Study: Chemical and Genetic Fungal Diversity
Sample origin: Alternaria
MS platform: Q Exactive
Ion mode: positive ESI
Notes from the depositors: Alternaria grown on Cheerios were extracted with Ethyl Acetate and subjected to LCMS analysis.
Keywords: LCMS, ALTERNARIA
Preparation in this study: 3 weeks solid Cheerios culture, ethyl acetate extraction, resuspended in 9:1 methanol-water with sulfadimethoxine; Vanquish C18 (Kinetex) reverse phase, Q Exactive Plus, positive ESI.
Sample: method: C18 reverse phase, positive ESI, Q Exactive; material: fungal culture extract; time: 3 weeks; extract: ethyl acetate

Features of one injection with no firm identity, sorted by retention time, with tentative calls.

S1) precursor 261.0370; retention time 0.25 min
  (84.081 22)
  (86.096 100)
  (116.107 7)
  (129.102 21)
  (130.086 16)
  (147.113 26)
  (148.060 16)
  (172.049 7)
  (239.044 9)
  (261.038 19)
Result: Low-mass fragments fit 84.081 C5H10N+. Often a marker: 84.081 (lysine or pipecolate immonium); isomers are possible.

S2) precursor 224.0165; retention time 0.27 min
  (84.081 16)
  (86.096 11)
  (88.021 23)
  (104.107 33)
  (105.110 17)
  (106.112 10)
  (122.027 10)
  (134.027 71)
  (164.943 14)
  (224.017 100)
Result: Mass differences fit C3H9N to 164.943.

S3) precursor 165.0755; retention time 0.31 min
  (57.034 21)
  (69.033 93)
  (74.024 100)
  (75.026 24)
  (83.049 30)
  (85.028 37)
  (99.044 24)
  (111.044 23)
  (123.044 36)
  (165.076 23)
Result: The ion is C6H13O5+. Estimated probability 1.00.
Possible structures (probability): Mannitol, OCC(O)C(O)C(O)C(O)CO as [M+H-H2O]+ (9%); 1,5-anhydro-glucitol, OCC1OCC(O)C(O)C1O as [M+H]+ (9%); 2-[(1R)-1,2-dihydroxyethyl]oxolane-3,4-diol, OCC(O)C1OCC(O)C1O as [M+H]+ (7%); 3,4,5-trihydroxy-2-(hydroxymethyl)pentanal, O=CC(CO)C(O)C(O)CO as [M+H]+ (5%); not listed (70%)
Peaks: 165.076 = precursor; 111.044 = C6H7O2+ (3 H2O lost); 99.044 = C5H7O2+ (CH6O3 lost); 85.028 = C4H5O2+ (C2H8O3 lost); 83.049 = C5H7O+ (CH6O4 lost); 69.033 = C4H5O+ (C2H8O4 lost); 57.034 = C3H5O+

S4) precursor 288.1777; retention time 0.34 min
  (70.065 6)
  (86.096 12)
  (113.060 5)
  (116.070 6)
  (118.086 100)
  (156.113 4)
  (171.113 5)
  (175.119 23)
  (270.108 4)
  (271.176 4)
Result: Low-mass fragments fit 118.086 C5H12NO2+, 86.096 C5H12N+, 70.065 C4H8N+.

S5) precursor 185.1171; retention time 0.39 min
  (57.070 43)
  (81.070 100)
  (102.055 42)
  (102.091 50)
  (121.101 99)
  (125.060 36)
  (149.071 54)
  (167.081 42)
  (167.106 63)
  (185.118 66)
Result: Mass differences fit H2O to 167.106. Low-mass fragments fit 125.060 C7H9O2+, 81.070 C6H9+, 57.070 C4H9+.

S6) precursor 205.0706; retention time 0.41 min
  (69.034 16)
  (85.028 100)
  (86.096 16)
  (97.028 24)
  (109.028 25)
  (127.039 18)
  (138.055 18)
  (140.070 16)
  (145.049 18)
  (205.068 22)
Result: Mass differences fit C2H4O2 to 145.049. Low-mass fragments fit 145.049 C6H9O4+, 140.070 C7H10NO2+, 138.055 C7H8NO2+, 127.039 C6H7O3+, 97.028 C5H5O2+, 85.028 C4H5O2+, 69.034 C4H5O+.

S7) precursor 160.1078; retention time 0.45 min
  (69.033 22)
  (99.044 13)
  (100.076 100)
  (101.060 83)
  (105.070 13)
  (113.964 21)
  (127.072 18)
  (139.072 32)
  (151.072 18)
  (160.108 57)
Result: C6H14N3O2+; most likely C6H13N3O2 as [M+H]+. No structure assigned. Estimated probability 0.89.
Possible structures for C6H13N3O2 [M+H]+ (probability): delta-guanidinovaleric acid, N=C(N)NCCCCC(=O)O (15%); Guanidinobutyric acid methyl ester, COC(=O)CCCNC(=N)N (5%); not listed (80%)
Peaks: 160.108 = precursor; 101.060 = C5H9O2+ (CH5N3 lost); 100.076 = C5H10NO+ (CH4N2O lost); 99.044 = C5H7O2+ (CH7N3 lost); 69.033 = C4H5O+ (C2H9N3O lost)

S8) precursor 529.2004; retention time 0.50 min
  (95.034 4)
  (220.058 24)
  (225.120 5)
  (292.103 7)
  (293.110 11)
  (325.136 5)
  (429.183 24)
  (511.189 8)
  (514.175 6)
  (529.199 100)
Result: C21H34N2NaO12+; most likely C21H34N2O12 as [M+Na]+. No structure assigned. Likely class: Carboxylic acids and derivatives. Estimated probability 0.86.
Peaks: 529.199 = precursor; 514.175 = C20H31N2NaO12+•; 511.189 = C21H32N2NaO11+ (H2O lost); 429.183 = C17H30N2NaO9+; 325.136 = C13H22N2NaO6+; 293.110 = C12H18N2NaO5+; 292.103 = C11H18NO8+; 225.120 = C9H18N2NaO3+; 220.058 = C9H11NNaO4+; 95.034 = C2H7O4+

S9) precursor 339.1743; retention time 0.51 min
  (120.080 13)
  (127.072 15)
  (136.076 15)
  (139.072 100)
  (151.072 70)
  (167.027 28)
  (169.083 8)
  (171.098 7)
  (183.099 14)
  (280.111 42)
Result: Low-mass fragments fit 136.076 C8H10NO+, 120.080 C8H10N+. Often a marker: 136.076 (tyrosine immonium); isomers are possible.

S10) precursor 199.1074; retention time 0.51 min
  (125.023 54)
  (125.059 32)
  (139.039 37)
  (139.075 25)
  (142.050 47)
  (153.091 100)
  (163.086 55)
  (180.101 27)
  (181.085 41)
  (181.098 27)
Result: C9H15N2O3+; most likely C9H14N2O3 as [M+H]+. No structure assigned. Estimated probability 0.95.
Possible structures for C9H14N2O3 [M+H]+ (probability): 2-Methyl-3-(2',3',4'-trihydroxybutyl)pyrazine, Cc1nccnc1CC(O)C(O)CO (35%); 4-(6-methylpyrazin-2-yl)butane-1,2,3-triol, Cc1cncc(CC(O)C(O)CO)n1 (4%); not listed (61%)
Peaks: 181.098 = C9H13N2O2+ (H2O lost); 163.086 = C9H11N2O+ (2 H2O lost); 142.050 = C6H8NO3+ (C3H7N lost); 139.075 = C8H11O2+ (CH4N2O lost); 139.039 = C7H7O3+ (C2H8N2 lost); 125.059 = C7H9O2+ (C2H6N2O lost); 125.023 = C6H5O3+ (C3H10N2 lost)

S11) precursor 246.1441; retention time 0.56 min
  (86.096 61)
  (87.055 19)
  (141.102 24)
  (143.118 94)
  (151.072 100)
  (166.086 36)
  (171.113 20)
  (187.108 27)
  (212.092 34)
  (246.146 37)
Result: C10H20N3O4+; most likely C10H19N3O4 as [M+H]+. No structure assigned. Likely class: Carboxylic acids and derivatives. Estimated probability 0.83.
Peaks: 246.146 = precursor; 187.108 = C8H15N2O3+ (C2H5NO lost); 171.113 = C8H15N2O2+ (C2H5NO2 lost); 166.086 = C9H12NO2+ (CH8N2O2 lost); 143.118 = C7H15N2O+; 141.102 = C7H13N2O+; 87.055 = C3H7N2O+; 86.096 = C5H12N+

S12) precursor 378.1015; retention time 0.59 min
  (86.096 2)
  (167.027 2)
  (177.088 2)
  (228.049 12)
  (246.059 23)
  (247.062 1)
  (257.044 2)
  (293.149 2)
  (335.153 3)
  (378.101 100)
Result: Tentative composition C13H17N5NaO7+. Estimated probability 0.62.
Peaks: 378.101 = precursor; 246.059 = C8H9N5NaO3+; 228.049 = C8H7N5NaO2+; 177.088 = C9H14NaO2+; 86.096 = C5H12N+

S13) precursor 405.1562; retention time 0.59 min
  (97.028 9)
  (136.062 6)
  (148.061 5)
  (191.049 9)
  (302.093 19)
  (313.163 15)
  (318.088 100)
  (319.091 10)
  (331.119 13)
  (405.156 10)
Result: Low-mass fragments fit 136.062 C5H6N5+, 97.028 C5H5O2+.

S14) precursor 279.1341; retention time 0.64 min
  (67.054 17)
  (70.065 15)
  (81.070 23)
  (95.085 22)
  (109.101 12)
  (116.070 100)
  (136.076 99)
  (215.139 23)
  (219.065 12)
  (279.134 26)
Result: Likely tyrosyl-proline, NC(Cc1ccc(O)cc1)C(=O)N1CCCC1C(=O)O or a close isomer (C14H18N2O4, [M+H]+). Likely class: Carboxylic acids and derivatives. Estimated probability 0.75.
Possible structures for C14H18N2O4 [M+H]+ (probability): tyrosyl-proline, NC(Cc1ccc(O)cc1)C(=O)N1CCCC1C(=O)O (43%); not listed (57%)
Peaks: 279.134 = precursor; 219.065 = C12H11O4+ (C2H8N2 lost); 136.076 = C8H10NO+; 116.070 = C5H10NO2+; 109.101 = C8H13+; 95.085 = C7H11+; 81.070 = C6H9+; 70.065 = C4H8N+; 67.054 = C5H7+

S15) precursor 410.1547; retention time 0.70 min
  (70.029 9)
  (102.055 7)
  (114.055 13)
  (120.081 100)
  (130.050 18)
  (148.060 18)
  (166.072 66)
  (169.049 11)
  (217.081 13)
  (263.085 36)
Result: [M+H]+ of C18H23N3O8; a weak lead is Phe-Asp-Glu, NC(Cc1ccccc1)C(=O)NC(CC(=O)O)C(=O)NC(CCC(=O)O)C(=O)O or something close to it. Estimated probability 0.64.
Possible structures for C18H23N3O8 [M+H]+ (probability): Phe-Asp-Glu, NC(Cc1ccccc1)C(=O)NC(CC(=O)O)C(=O)NC(CCC(=O)O)C(=O)O (64%); Asp-Phe-Glu, NC(CC(=O)O)C(=O)NC(Cc1ccccc1)C(=O)NC(CCC(=O)O)C(=O)O (3%); not listed (33%)
Peaks: 169.049 = C8H9O4+; 148.060 = C5H10NO4+; 130.050 = C5H8NO3+; 120.081 = C8H10N+; 114.055 = C5H8NO2+; 102.055 = C4H8NO2+; 70.029 = C3H4NO+
